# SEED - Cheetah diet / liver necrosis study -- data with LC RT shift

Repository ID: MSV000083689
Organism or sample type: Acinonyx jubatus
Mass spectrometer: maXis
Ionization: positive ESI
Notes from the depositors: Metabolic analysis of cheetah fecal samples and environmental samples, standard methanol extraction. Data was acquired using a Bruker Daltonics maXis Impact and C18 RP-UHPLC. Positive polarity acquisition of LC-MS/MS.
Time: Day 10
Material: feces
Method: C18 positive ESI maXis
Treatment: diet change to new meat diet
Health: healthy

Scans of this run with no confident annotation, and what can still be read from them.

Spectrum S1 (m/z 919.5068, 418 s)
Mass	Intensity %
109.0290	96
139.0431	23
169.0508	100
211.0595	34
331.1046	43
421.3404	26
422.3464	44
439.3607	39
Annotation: Tentative composition C49H75O16+. Another ion of the same compound would help confirm this.

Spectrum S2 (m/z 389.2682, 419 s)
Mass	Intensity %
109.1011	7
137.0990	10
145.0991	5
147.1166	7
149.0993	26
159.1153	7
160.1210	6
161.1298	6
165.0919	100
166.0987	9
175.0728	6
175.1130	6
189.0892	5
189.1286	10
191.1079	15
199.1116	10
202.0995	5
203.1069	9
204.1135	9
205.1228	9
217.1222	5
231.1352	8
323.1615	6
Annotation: C24H37O4+; most likely C24H36O4 as [M+H]+. No structure assigned.
Candidates for C24H36O4 [M+H]+, with the chance of each: CC(=CCCC(C)CCCC1(C)CCc2c(C)c(O)c(C)c(C)c2O1)C(=O)O (in silico), p=15%; CCCCCCCC=CC1(C)CCc2c(C)c(OCC(=O)O)c(C)c(C)c2O1, p=9%; not listed, p=76%

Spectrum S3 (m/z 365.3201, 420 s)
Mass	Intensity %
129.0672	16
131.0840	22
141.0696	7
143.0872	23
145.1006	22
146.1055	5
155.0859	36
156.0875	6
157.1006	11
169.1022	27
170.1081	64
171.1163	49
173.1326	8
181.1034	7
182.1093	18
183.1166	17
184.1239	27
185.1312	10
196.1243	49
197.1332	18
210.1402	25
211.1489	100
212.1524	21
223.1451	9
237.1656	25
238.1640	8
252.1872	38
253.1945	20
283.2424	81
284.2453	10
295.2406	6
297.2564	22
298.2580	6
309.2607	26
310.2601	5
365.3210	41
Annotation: Tentative composition C27H41+.
Candidates, with the chance of each: Cc1cc2c(c3c1C(C(C)CCCC(C)C)CC3)CCC1CC(O)CCC21C as [M+H-H2O]+, p=9%; Cc1c2c(cc3c1CCC1(C)C3CCC1C(C)CCCC(C)C)C=CCC2 as [M+H]+, p=5%; not listed, p=86%

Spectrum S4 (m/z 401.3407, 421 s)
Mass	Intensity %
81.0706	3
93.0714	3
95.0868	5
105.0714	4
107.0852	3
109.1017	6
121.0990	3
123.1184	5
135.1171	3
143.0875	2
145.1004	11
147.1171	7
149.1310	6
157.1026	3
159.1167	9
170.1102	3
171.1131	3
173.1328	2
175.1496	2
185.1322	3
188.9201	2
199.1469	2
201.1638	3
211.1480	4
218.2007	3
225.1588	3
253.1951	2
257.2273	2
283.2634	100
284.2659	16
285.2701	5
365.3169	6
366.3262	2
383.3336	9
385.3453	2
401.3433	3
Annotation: Tentative composition C27H45O2+. A better scan would help confirm this.
Candidates for C27H44O2 [M+H]+, with the chance of each: alfacalcidol, C=C1C(=CC=C2CCCC3(C)C2CCC3C(C)CCCC(C)C)CC(O)CC1O, p=8%; CC(=O)OC1CCC2(C)C(=CCC3C2CCC2(C)C(C(C)CC(C)C)CCC32)C1, p=3%; not listed, p=89%

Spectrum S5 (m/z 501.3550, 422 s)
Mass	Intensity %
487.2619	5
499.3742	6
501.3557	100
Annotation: Tentative composition C29H50NaO5+. A better scan would help confirm this.

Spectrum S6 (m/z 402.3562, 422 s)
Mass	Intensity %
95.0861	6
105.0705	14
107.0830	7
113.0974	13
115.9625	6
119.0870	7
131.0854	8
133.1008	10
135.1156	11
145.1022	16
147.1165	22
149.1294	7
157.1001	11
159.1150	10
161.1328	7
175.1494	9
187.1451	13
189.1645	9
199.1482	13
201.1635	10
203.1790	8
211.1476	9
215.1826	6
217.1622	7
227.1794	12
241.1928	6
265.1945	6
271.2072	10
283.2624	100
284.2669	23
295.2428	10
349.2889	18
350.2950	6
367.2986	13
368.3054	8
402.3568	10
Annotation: Ion formula C23H48NO4+; adduct and structure open. A better scan would help confirm this.

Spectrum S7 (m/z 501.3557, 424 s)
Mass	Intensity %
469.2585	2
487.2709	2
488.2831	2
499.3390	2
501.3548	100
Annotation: Tentative composition C29H50NaO5+. A better scan would help confirm this.

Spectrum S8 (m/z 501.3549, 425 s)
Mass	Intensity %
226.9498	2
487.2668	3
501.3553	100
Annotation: Tentative composition C29H50NaO5+. A better scan would help confirm this.

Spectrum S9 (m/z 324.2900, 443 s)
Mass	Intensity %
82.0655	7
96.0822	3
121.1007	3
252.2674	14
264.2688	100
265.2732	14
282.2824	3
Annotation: Losses from the precursor: C2H4O2 to 264.2688. Probably Cer 20:1;O2, C20H39NO3, as [M+H-H2O]+.

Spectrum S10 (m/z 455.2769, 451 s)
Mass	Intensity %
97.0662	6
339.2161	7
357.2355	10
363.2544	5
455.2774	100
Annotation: Tentative composition C26H40NaO5+.

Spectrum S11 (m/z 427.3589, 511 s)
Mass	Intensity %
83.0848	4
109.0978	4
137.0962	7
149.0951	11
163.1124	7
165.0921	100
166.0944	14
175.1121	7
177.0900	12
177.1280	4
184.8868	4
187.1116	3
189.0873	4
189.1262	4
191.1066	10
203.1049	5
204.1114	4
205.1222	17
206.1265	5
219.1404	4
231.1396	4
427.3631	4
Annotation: Tentative composition C29H47O2+. Class: Prenol lipids. A better scan would help confirm this.
Candidates for C29H46O2 [M+H]+, with the chance of each: CC(C)=CCCC(C)=CCCC(C)CCCC1(C)CCc2c(C)c(O)c(C)c(C)c2O1, p=30%; CC(C)=CCCC(C)=CCCC(C)=CCCC(C)CCc1c(C)c(O)c(C)c(C)c1O, p=5%; not listed, p=65%

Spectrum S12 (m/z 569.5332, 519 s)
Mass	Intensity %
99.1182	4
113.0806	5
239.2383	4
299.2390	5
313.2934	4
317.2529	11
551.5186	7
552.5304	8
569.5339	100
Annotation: Reads as inorganic or metal-containing ion. A better scan would help confirm this.

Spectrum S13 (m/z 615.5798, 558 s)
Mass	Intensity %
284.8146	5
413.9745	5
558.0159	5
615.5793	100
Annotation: Ion formula C38H76N2NaO2+; adduct and structure open. Another ion of the same compound would help confirm this.

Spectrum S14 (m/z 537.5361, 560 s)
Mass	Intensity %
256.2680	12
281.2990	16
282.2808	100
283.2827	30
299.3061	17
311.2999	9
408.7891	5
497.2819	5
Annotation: Tentatively N-[2-(hexadecanoylamino)ethyl]hexadecanamide, CCCCCCCCCCCCCCCC(=O)NCCNC(=O)CCCCCCCCCCCCCCC or a related isomer (C34H68N2O2, [M+H]+). Class: Fatty Acyls. A better scan would help confirm this.
Candidates for C34H68N2O2 [M+H]+, with the chance of each: N-[2-(hexadecanoylamino)ethyl]hexadecanamide, CCCCCCCCCCCCCCCC(=O)NCCNC(=O)CCCCCCCCCCCCCCC, p=67%; not listed, p=33%

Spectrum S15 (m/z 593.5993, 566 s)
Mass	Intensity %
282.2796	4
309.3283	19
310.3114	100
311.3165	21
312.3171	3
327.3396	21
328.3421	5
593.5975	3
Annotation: Tentative composition C38H77N2O2+. The call may need more than this one scan.
Candidates for C38H76N2O2 [M+H]+, with the chance of each: CCCCCCCCCCCCCCCCCC(=O)NCCNC(=O)CCCCCCCCCCCCCCCCC, p=45%; N-(2-aminoethyl)-N-octadecanoyloctadecanamide, CCCCCCCCCCCCCCCCCC(=O)N(CCN)C(=O)CCCCCCCCCCCCCCCCC, p=3%; not listed, p=52%
